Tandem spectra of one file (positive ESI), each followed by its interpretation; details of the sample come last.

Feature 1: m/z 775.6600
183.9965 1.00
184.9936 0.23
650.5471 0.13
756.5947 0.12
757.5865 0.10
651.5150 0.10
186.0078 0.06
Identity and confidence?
Best ion formula, uncertain: C44H90N2O6P+. What was isolated is the M+2 isotope of that ion. RT = 22.7 min

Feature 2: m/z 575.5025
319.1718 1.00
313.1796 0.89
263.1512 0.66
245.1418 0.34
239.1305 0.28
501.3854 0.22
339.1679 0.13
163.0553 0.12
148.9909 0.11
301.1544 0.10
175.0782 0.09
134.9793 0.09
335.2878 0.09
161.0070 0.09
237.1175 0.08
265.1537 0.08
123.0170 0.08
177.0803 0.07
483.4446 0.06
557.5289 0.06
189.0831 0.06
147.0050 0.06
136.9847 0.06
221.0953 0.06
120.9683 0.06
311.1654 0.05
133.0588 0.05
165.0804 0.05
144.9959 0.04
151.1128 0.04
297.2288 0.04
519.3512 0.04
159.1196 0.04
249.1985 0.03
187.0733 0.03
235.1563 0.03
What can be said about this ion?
Ion formula C37H67O4+; adduct and structure open. A better scan would help confirm this. Much of the strong signal is not assigned to this ion. RT = 22.3 min

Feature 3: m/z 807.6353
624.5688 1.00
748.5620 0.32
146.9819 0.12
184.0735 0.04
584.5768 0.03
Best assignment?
Tentatively the lipid SM 40:2;O2 (C45H89N2O6P, [M+Na]+). RT = 22.4 min.
Peaks:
  146.9819 = C2H5NaO4P+
  624.5688 = C40H75NNaO2+
  748.5620 = C42H80NNaO6P+ (loss of C3H9N)

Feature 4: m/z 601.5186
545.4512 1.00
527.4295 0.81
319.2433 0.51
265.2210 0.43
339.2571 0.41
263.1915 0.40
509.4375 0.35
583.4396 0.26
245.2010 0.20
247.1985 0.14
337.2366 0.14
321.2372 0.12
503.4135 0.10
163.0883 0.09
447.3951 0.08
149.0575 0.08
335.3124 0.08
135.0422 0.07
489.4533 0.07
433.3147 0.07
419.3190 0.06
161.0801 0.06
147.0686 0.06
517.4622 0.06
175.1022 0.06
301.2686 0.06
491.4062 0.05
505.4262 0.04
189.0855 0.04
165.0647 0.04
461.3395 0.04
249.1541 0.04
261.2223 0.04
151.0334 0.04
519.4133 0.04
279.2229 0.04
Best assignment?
Best ion formula, uncertain: C39H69O4+. A better scan would help confirm this. Much of the strong signal is not assigned to this ion. RT = 22.3 min

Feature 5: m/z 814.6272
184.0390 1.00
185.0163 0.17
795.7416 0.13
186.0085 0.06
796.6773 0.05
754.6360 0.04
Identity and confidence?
Ion C46H89NO8P+, likely [M+H]+ of C46H88NO8P; structure open. A better scan would help confirm this. RT = 22.1 min.
Peaks:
  184.0390 = C11H6NO2+

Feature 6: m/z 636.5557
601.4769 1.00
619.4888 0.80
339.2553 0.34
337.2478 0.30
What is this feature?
Ion formula C39H74NO5+; adduct and structure open. A better scan would help confirm this. Much of the strong signal is not assigned to this ion. RT = 22.3 min

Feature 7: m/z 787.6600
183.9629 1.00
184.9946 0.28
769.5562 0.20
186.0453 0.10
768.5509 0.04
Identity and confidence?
Best ion formula, uncertain: C45H90N2O6P+. What was isolated is the M+2 isotope of that ion. RT = 22.3 min

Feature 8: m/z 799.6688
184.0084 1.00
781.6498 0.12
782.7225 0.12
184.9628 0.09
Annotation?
Ion formula C46H92N2O6P+; adduct and structure open. A better scan would help confirm this. RT = 22.6 min

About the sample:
Instrument: LTQ Velos ETD
Method: LC-MS/MS lipidomics, positive mode
Run type: pooled QC
Data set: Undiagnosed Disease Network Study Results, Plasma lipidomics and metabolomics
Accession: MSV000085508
